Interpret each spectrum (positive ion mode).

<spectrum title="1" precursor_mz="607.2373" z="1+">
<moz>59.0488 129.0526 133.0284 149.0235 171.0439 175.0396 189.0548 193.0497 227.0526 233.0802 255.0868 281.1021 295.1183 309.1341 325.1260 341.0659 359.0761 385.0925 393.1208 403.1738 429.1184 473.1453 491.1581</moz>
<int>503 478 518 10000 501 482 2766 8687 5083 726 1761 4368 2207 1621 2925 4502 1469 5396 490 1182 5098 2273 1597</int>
<annotation>"C3H7O+" "C4H10NaO3+" "C8H5O2+" "C8H5O3+" "C11H7O2+" "C10H7O3+" "C11H9O3+" "C10H9O4+" "C8H12NaO6+" "C13H13O4+" "C12H15O6+" "C14H17O6+" "C15H19O6+" "C16H21O6+" "C14H22NaO7+" "" "" "" "" "" "" "" ""</annotation>
</spectrum>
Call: Ion formula probably C28H40NaO13+. This scan alone may not settle the call. Estimated probability 0.70. Retention time: 14.1 min.

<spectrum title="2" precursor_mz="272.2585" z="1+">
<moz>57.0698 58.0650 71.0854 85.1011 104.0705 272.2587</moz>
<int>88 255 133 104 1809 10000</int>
<annotation>"C4H9+" "C3H8N+" "C5H11+" "C6H13+" "C4H10NO2+" "C16H34NO2+ precursor"</annotation>
</spectrum>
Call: Likely 2-(Dodecyldimethylammonio)acetate, CCCCCCCCCCCC[N+](C)(C)CC(=O)[O-] or a close isomer (C16H33NO2, [M+H]+). Likely class: Carboxylic acids and derivatives. Estimated probability 0.82. Retention time: 14.4 min.
Ranked candidates for C16H33NO2 [M+H]+: 2-(Dodecyldimethylammonio)acetate, CCCCCCCCCCCC[N+](C)(C)CC(=O)[O-]: 0.82 | something else: 0.18

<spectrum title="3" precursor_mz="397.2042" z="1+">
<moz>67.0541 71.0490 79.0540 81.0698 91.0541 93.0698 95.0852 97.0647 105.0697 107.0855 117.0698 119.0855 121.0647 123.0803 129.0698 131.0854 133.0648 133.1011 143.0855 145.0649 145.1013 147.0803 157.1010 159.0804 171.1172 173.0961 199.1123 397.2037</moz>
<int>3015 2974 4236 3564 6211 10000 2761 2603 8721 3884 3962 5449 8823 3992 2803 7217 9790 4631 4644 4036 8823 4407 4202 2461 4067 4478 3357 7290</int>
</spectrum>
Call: Tentative formulas, best first: C21H33O5S+ 0.75; C24H30ClN2O+ 0.17. Top candidate: [M+H]+ of C21H32O5S. If C21H33O5S+: fragment formulas: 199.1123 C14H15O+, 173.0961 C12H13O+, 171.1172 C13H15+, 159.0804 C11H11O+, 157.1010 C12H13+, 147.0803 C10H11O+, 145.1013 C11H13+, 145.0649 C10H9O+, 143.0855 C11H11+, 133.1011 C10H13+, 133.0648 C9H9O+, 131.0854 C10H11+, 129.0698 C10H9+, 123.0803 C8H11O+, 121.0647 C8H9O+, 119.0855 C9H11+, 117.0698 C9H9+, 107.0855 C8H11+, 105.0697 C8H9+, 97.0647 C6H9O+, 95.0852 C7H11+, 93.0698 C7H9+, 91.0541 C7H7+, 81.0698 C6H9+, 79.0540 C6H7+, 71.0490 C4H7O+, 67.0541 C5H7+. Retention time: 14.7 min.

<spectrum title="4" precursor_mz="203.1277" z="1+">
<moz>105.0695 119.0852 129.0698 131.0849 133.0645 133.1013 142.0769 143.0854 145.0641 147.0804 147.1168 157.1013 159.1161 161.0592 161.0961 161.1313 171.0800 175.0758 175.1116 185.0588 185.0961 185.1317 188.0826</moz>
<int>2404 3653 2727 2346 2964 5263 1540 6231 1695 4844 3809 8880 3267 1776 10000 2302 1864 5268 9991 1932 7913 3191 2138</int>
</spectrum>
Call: Ion formula probably C10H19O4+. May be an in-source fragment. Retention time: 14.7 min.

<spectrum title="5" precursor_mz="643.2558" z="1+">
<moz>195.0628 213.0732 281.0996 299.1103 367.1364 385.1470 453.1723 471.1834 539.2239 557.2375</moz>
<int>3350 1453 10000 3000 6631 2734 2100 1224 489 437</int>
<annotation>"C8H12NaO4+" "C8H14NaO5+" "C12H18NaO6+" "C12H20NaO7+" "C16H24NaO8+" "C16H26NaO9+" "C20H30NaO10+" "C20H32NaO11+" "" ""</annotation>
</spectrum>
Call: [M+Na]+ of C28H44O15, probably CC(O)CC(=O)OC(C)CC(=O)OC(C)CC(=O)OC(C)CC(=O)OC(C)CC(=O)OC(C)CC(=O)OC(C)CC(=O)O. Likely class: Carboxylic acids and derivatives. Estimated probability 0.79. Retention time: 14.7 min.
Ranked candidates for C28H44O15 [M+Na]+: CC(O)CC(=O)OC(C)CC(=O)OC(C)CC(=O)OC(C)CC(=O)OC(C)CC(=O)OC(C)CC(=O)OC(C)CC(=O)O: 0.79 | something else: 0.21

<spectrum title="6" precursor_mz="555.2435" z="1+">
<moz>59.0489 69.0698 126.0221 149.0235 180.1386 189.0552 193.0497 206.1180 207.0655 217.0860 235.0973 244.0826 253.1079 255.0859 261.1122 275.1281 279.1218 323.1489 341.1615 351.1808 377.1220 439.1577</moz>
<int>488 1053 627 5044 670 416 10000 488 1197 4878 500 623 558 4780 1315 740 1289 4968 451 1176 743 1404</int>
<annotation>"C3H7O+" "C5H9+" "" "C8H5O3+" "" "C11H9O3+" "C10H9O4+" "" "C11H11O4+" "C13H13O3+" "C13H15O4+" "" "C13H17O5+" "C12H15O6+" "C15H17O4+" "C16H19O4+" "C15H19O5+" "C17H23O6+" "" "C19H27O6+" "C19H21O8+" ""</annotation>
</spectrum>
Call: Ion formula probably C27H39O12+. Estimated probability 0.61. Retention time: 14.4 min.

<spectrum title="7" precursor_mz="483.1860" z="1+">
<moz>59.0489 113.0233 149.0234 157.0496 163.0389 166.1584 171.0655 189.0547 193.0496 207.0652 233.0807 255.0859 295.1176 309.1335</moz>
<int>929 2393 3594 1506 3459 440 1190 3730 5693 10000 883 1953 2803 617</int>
<annotation>"C3H7O+" "C5H5O3+" "C8H5O3+" "C7H9O4+" "C9H7O3+" "" "C8H11O4+" "C11H9O3+" "C10H9O4+" "C11H11O4+" "C13H13O4+" "C12H15O6+" "C15H19O6+" "C16H21O6+"</annotation>
</spectrum>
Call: Ion formula probably C23H31O11+. Estimated probability 0.82. Retention time: 14.5 min.

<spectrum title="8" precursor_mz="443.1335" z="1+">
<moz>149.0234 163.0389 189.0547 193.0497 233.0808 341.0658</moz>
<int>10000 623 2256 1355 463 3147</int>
<annotation>"C8H5O3+" "C9H7O3+" "C11H9O3+" "C10H9O4+" "C13H13O4+" "C18H13O7+"</annotation>
</spectrum>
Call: Ion formula probably C23H23O9+. Estimated probability 0.90. Retention time: 14.0 min.

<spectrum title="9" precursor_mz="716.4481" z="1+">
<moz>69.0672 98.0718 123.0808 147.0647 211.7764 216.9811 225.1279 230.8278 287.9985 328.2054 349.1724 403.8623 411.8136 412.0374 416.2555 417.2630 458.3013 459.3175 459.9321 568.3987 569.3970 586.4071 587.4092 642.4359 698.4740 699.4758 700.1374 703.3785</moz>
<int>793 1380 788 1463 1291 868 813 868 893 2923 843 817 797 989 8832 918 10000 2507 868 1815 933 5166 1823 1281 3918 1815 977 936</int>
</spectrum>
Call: Tentative formulas, best first: C39H62N3O9+ 0.14. Small ions: 123.0808 C8H11O+, 98.0718 C4H8N3+. Retention time: 14.4 min.

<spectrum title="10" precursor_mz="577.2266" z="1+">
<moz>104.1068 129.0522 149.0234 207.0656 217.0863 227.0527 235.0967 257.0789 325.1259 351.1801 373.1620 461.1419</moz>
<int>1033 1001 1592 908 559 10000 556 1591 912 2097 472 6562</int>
<annotation>"" "C4H10NaO3+" "C8H5O3+" "C11H11O4+" "C13H13O3+" "C8H12NaO6+" "C13H15O4+" "C13H14NaO4+" "C14H22NaO7+" "C19H27O6+" "C19H26NaO6+" "C21H26NaO10+"</annotation>
</spectrum>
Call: Ion formula probably C27H38NaO12+. The call may need more than this one scan. Estimated probability 0.65. Retention time: 14.6 min.

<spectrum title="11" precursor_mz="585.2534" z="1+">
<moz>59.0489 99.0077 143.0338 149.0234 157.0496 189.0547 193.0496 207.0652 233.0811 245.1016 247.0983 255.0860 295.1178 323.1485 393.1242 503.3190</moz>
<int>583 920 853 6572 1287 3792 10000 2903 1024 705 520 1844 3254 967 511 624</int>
<annotation>"C3H7O+" "C4H3O3+" "C6H7O4+" "C8H5O3+" "C7H9O4+" "C11H9O3+" "C10H9O4+" "C11H11O4+" "C13H13O4+" "C11H17O6+" "" "C12H15O6+" "C15H19O6+" "C17H23O6+" "" ""</annotation>
</spectrum>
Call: Ion formula probably C28H41O13+. This ion alone may not settle the call. Estimated probability 0.71. Retention time: 14.5 min.

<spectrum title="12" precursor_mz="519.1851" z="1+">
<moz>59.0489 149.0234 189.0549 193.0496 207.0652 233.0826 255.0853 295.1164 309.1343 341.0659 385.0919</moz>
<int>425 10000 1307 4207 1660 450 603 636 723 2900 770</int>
<annotation>"C3H7O+" "C8H5O3+" "C11H9O3+" "C10H9O4+" "C11H11O4+" "" "C12H15O6+" "" "" "C18H13O7+" "C20H17O8+"</annotation>
</spectrum>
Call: Ion formula probably C26H31O11+. Estimated probability 0.57. Retention time: 14.0 min.

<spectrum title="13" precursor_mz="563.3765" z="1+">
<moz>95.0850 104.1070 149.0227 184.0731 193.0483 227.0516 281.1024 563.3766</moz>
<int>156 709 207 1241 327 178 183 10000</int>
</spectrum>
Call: Small ions: 104.1070 C5H14NO+, 95.0850 C7H11+. Retention time: 14.4 min.

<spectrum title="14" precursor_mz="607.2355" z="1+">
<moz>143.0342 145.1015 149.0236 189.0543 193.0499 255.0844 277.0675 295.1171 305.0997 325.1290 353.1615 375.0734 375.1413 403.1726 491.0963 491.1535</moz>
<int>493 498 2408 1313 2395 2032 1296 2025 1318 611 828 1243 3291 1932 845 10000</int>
<annotation>"C6H7O4+" "C11H13+" "C8H5O3+" "C11H9O3+" "C10H9O4+" "C10H16NaO6+" "C12H14NaO6+" "C15H19O6+" "C14H18NaO6+" "C16H21O7+" "" "" "C18H24NaO7+" "C20H28NaO7+" "" "C22H28NaO11+"</annotation>
</spectrum>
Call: Likely formula C28H40O13 ([M+Na]+, ion C28H40NaO13+). Estimated probability 0.70. Retention time: 14.5 min.

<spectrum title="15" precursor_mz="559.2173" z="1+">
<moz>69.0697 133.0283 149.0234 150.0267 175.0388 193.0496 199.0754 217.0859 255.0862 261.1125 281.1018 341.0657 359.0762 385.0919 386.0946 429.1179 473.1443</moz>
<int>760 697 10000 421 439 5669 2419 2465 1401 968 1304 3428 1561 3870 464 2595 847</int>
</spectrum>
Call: Tentative formulas, best first: C29H35O11+ 0.89. If C29H35O11+: assigned ions: 473.1443 C24H25O10+, 429.1179 C22H21O9+, 385.0919 C20H17O8+, 359.0762 C18H15O8+, 341.0657 C18H13O7+, 281.1018 C14H17O6+, 261.1125 C15H17O4+, 255.0862 C12H15O6+, 217.0859 C13H13O3+, 199.0754 C13H11O2+, 193.0496 C10H9O4+, 175.0388 C10H7O3+, 149.0234 C8H5O3+, 133.0283 C8H5O2+, 69.0697 C5H9+. Retention time: 14.7 min.

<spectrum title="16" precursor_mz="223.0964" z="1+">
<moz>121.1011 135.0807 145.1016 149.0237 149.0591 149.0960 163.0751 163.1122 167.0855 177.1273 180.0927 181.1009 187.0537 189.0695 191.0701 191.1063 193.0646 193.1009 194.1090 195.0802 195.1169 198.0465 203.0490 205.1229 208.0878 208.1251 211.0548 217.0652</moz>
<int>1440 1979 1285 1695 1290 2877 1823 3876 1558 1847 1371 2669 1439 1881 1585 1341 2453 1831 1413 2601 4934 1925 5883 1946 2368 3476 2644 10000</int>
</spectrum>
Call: Ion formula C12H15O4+; adduct and structure open. This scan alone may not settle the call. Retention time: 14.1 min.

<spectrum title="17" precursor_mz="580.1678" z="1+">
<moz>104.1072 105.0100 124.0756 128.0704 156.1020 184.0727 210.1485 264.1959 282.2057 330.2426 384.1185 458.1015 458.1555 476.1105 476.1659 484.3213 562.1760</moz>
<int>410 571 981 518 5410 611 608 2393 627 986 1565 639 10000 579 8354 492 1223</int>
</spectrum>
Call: Small ions: 156.1020 C8H14NO2+, 128.0704 C6H10NO2+, 124.0756 C7H10NO+. Retention time: 14.2 min.

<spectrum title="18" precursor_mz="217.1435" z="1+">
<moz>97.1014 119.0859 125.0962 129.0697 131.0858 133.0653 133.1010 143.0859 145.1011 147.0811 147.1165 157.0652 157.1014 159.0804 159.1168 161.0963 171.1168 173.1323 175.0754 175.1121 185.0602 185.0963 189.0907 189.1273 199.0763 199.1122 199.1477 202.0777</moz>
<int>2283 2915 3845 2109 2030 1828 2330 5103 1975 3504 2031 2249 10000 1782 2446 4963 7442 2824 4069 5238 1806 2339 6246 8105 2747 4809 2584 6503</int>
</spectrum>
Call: Ion formula probably C11H21O4+. This scan alone may not settle the call. Retention time: 14.8 min.

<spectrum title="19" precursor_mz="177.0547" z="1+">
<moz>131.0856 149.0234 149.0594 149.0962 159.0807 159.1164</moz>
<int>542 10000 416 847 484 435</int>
<annotation>"" "C8H5O3+ (loss of C2H4)" "C9H9O2+ (loss of CO)" "" "" ""</annotation>
</spectrum>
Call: Likely Monoethyl phthalate, CCOC(=O)c1ccccc1C(=O)O or a close isomer (C10H10O4, [M+H-H2O]+). Estimated probability 0.75. Retention time: 14.3 min.
Ranked candidates for C10H10O4 [M+H-H2O]+: Monoethyl phthalate, CCOC(=O)c1ccccc1C(=O)O: 0.32 | something else: 0.68

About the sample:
Source given for the study: environmental samples
Acquired on: Q Exactive
Preparation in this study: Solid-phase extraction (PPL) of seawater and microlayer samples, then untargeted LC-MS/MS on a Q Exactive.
Run details: setting: seaspray mesocosm; material: total organic matter; extract: solid-phase extraction (PPL)
Data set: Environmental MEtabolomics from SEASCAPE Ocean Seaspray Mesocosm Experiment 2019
